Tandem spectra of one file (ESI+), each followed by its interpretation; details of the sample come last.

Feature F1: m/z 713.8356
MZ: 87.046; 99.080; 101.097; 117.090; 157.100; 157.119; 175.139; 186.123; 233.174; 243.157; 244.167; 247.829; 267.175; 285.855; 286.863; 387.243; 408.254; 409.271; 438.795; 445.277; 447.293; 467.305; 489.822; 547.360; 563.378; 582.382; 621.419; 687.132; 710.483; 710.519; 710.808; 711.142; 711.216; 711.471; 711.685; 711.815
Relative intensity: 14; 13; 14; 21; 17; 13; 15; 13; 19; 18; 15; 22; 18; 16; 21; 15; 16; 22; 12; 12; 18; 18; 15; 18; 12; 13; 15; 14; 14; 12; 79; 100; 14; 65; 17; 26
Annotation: Small ions: 157.100 C12H13+, 99.080 C6H11O+. No formula scored well. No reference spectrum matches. Elutes at 9.8 min.

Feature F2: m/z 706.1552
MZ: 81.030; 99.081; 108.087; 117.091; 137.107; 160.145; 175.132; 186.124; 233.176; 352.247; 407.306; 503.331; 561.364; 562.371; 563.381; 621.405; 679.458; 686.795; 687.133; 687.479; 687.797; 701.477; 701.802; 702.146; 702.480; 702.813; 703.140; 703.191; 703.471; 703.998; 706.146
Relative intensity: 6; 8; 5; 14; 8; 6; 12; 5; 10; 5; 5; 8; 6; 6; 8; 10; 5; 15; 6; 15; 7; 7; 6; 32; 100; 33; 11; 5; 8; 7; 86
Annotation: Small ions: 137.107 C8H13N2+, 117.091 C6H13O2+, 99.081 C6H11O+. No formula scored well. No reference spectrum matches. Elutes at 9.8 min.

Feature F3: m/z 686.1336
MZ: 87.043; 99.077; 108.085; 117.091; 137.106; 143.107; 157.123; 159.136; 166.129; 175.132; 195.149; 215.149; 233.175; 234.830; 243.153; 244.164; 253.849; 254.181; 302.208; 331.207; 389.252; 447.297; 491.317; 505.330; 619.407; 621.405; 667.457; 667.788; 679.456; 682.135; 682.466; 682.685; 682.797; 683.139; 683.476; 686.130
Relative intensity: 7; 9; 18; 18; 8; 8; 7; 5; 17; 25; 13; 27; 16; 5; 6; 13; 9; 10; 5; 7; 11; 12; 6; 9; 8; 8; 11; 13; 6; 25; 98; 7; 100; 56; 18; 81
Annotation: Small ions: 143.107 C8H15O2+, 117.091 C6H13O2+. No formula scored well. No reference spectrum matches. Elutes at 9.7 min.

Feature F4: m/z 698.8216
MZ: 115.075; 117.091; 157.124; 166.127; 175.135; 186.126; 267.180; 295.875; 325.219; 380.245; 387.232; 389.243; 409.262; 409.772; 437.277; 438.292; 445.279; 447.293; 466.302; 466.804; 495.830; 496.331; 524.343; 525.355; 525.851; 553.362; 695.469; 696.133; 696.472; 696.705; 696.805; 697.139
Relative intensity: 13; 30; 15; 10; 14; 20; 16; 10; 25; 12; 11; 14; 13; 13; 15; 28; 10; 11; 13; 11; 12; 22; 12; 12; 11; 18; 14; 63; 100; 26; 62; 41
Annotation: Small ions: 117.091 C6H13O2+, 115.075 C6H11O2+. No formula scored well. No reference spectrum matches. Elutes at 9.9 min.

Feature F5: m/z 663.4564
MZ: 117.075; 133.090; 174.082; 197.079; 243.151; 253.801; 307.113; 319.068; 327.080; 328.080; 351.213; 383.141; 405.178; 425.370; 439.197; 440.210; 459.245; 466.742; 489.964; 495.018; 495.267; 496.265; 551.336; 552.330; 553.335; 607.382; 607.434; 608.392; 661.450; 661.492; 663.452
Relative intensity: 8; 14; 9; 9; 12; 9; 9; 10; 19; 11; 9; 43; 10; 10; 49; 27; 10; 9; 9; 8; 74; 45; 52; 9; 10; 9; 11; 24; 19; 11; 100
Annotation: Composition C42H64O4P+; not identified further. This scan alone may not settle the call. Elutes at 10.0 min.

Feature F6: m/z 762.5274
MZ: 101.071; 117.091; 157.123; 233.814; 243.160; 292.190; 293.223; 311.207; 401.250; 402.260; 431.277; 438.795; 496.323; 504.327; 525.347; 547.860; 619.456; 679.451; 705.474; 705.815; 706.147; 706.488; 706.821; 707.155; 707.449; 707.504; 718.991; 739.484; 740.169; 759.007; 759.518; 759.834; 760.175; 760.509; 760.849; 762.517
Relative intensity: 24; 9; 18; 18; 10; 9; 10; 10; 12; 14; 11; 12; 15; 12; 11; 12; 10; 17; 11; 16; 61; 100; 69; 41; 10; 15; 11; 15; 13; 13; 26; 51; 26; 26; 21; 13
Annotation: Best ion formula, uncertain: C40H77NO10P+. This scan alone may not settle the call. Much of the strong signal is not assigned to this ion. Elutes at 10.0 min.

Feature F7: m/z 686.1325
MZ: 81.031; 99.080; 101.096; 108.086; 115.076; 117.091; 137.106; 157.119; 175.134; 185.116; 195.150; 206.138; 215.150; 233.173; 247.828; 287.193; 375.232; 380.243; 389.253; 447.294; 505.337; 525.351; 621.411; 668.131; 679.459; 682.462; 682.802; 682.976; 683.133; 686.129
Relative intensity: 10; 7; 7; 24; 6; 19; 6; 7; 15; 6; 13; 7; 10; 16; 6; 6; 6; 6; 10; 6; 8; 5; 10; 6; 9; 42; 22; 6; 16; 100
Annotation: Small ions: 117.091 C6H13O2+, 101.096 C6H13O+. No formula scored well. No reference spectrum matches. Elutes at 9.7 min.

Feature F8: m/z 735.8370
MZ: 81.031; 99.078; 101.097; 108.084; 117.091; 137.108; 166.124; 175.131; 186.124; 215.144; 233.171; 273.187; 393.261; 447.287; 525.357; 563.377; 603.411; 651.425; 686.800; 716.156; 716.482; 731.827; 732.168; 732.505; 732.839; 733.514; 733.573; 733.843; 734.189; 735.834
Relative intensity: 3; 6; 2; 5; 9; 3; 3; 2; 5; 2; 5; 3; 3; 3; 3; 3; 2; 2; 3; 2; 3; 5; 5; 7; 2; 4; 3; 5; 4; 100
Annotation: Small ions: 137.108 C8H13N2+, 117.091 C6H13O2+. No formula scored well. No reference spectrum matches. Elutes at 9.7 min.

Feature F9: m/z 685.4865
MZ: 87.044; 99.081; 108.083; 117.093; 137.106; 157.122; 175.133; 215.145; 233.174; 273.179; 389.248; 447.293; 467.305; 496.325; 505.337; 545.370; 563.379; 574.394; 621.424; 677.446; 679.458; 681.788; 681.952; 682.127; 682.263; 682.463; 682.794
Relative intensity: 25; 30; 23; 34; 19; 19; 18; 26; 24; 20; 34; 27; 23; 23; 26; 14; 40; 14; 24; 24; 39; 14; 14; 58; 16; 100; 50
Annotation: Small ions: 157.122 C9H17O2+, 87.044 C4H7O2+. No formula scored well. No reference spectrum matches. Elutes at 9.7 min.

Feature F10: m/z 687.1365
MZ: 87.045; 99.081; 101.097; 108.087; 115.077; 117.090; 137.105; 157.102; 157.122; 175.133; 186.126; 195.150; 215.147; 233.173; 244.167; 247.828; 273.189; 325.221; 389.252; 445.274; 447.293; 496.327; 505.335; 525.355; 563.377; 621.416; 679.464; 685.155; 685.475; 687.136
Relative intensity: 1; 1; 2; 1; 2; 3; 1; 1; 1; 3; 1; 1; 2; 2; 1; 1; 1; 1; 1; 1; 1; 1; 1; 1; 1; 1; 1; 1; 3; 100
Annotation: Small ions: 157.122 C9H17O2+, 101.097 C6H13O+, 99.081 C6H11O+. No formula scored well. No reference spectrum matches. Elutes at 9.8 min.

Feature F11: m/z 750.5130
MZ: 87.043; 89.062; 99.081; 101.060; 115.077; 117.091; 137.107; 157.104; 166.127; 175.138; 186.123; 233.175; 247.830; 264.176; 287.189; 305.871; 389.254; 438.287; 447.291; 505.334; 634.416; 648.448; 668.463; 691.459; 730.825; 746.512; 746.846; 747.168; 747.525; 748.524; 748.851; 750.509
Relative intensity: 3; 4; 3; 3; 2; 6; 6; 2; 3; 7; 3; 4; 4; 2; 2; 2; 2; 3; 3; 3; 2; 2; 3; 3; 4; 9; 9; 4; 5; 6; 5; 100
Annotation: Small ions: 137.107 C8H13N2+, 117.091 C6H13O2+, 101.060 C5H9O2+. No formula scored well. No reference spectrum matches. Elutes at 9.7 min.

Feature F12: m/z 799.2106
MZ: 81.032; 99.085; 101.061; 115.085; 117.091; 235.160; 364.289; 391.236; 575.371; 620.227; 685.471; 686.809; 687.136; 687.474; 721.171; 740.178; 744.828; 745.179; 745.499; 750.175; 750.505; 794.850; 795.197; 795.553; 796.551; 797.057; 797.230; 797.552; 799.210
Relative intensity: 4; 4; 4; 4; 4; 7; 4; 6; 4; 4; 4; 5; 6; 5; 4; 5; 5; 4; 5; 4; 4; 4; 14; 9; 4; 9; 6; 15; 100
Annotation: Losses from the precursor: 3 H2O to 745.179. Small ions: 117.091 C6H13O2+. No formula scored well. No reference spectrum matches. Elutes at 9.8 min.

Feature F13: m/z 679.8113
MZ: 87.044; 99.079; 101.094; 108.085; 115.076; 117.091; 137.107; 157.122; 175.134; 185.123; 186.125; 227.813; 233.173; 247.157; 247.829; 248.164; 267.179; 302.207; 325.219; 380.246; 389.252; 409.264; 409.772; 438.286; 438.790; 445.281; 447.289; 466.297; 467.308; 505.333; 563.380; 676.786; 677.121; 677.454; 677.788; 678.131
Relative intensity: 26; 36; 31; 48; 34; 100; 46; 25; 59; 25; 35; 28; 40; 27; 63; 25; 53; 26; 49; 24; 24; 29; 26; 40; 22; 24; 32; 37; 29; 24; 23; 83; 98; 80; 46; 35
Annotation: Small ions: 157.122 C9H17O2+, 137.107 C8H13N2+, 117.091 C6H13O2+, 87.044 C4H7O2+. No formula scored well. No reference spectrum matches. Elutes at 9.7 min.

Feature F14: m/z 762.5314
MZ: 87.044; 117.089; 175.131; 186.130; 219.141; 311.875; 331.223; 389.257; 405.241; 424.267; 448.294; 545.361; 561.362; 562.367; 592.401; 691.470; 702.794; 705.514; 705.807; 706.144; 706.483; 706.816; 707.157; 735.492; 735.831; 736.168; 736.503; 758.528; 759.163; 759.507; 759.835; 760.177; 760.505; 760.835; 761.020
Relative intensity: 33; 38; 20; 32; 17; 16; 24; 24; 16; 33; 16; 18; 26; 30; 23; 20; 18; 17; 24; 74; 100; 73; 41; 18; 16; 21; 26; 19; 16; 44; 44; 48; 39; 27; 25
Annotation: Best ion formula, uncertain: C40H77NO10P+. This scan alone may not settle the call. Much of the strong signal is not assigned to this ion. Elutes at 9.9 min.

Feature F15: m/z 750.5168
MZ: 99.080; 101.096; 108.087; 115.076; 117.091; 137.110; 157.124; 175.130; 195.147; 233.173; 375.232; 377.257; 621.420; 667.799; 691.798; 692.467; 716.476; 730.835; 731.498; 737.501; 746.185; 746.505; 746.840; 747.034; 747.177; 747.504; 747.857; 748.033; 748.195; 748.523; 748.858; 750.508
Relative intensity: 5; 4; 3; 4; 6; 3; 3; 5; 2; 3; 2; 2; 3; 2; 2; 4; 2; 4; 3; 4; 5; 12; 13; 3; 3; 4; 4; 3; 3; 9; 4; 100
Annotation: Small ions: 117.091 C6H13O2+, 101.096 C6H13O+. No formula scored well. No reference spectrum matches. Elutes at 9.7 min.

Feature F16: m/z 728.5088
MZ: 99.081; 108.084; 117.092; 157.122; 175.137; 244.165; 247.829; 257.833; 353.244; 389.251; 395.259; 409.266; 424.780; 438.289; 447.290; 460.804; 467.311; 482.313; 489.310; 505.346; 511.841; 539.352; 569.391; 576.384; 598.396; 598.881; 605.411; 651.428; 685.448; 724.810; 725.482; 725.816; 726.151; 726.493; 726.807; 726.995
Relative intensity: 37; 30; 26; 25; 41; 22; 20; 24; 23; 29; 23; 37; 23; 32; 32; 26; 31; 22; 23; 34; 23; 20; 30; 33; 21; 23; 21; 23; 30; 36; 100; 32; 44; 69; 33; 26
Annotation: Small ions: 157.122 C9H17O2+, 99.081 C6H11O+. No formula scored well. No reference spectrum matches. Elutes at 9.8 min.
